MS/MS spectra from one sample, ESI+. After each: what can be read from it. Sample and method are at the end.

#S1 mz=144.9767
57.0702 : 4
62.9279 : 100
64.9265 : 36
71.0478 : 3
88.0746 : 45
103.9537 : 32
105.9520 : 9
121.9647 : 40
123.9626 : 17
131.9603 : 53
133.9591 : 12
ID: Likely inorganic or metal-containing ion. (p = 0.80). Retention 14.4 min.

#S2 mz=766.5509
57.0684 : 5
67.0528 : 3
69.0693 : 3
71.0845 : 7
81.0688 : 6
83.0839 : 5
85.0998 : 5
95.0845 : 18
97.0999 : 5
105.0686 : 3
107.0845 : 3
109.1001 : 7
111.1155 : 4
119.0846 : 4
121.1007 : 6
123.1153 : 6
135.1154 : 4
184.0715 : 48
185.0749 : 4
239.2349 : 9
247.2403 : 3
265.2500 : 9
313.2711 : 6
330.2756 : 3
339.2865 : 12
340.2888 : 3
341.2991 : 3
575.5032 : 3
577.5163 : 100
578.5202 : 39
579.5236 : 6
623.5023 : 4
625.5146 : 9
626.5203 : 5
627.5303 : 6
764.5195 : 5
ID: The ion is C40H81NO10P+. Class: Glycerophospholipids. (p = 0.97). Retention 14.6 min.
Peak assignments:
626.5203: C37H73NO4P+
339.2865: C21H39O3+
313.2711: C19H37O3+
265.2500: C18H33O+
239.2349: C16H31O+
184.0715: C5H15NO4P+
123.1153: C9H15+
121.1007: C9H13+
111.1155: C8H15+
109.1001: C8H13+
97.0999: C7H13+
95.0845: C7H11+
85.0998: C6H13+
83.0839: C6H11+
81.0688: C6H9+
71.0845: C5H11+
57.0684: C4H9+

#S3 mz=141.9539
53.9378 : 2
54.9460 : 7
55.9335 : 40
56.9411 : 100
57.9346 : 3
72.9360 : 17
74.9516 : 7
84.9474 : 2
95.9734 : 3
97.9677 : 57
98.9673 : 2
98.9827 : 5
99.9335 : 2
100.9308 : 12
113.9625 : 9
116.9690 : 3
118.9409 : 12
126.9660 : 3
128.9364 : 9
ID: Likely inorganic or metal-containing ion. (p = 0.80). Retention 15.4 min.

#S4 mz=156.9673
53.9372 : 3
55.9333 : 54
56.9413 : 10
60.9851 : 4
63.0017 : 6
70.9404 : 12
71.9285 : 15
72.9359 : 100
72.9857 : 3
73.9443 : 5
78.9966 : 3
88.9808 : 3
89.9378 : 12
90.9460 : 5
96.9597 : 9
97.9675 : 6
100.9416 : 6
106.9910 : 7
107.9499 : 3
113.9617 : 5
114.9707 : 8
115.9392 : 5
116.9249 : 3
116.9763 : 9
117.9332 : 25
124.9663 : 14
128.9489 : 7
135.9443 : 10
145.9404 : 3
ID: Likely inorganic or metal-containing ion. (p = 0.65). Retention 15.5 min.

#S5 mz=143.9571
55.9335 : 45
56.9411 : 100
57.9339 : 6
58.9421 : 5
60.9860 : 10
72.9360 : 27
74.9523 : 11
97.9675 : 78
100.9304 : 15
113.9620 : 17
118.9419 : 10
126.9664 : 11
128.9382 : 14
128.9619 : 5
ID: Likely inorganic or metal-containing ion. (p = 0.80). Retention 15.7 min.

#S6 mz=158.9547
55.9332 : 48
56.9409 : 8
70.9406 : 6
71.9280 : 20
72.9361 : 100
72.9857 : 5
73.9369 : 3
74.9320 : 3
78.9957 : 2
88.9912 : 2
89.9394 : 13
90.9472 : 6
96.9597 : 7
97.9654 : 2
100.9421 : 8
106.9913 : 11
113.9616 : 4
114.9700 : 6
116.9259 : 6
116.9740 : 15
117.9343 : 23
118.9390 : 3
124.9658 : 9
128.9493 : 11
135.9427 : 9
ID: Likely inorganic or metal-containing ion. (p = 0.80). Retention 15.7 min.

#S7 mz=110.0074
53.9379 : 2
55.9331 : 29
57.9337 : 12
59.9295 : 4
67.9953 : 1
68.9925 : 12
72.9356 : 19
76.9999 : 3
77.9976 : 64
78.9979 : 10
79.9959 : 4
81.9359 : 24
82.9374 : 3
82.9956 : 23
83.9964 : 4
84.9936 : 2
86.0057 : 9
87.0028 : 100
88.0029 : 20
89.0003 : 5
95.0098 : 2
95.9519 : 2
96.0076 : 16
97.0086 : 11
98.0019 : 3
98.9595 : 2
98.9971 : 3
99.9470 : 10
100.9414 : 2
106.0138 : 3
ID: Likely inorganic or metal-containing ion. A better scan would help confirm this. (p = 0.77). Retention 15.7 min.

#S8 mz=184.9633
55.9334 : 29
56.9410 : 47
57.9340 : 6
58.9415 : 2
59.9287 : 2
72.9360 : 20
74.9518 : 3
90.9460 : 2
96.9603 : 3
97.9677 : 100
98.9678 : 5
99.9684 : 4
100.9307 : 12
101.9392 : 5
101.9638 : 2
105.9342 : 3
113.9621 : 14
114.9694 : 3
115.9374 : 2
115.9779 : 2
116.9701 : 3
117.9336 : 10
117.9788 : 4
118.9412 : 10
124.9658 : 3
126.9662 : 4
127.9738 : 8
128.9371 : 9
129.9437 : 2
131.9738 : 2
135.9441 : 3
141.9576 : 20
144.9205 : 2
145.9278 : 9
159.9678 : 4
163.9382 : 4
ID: Likely inorganic or metal-containing ion. (p = 0.80). Retention 15.7 min.

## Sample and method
Acquired on: impact II
Sample: run type: pooled QC
Title: Analysis of dietary 13C6 isotope tracing through untargeted metabolomics - Reversephasepositive part
Tags: Kidney
Repository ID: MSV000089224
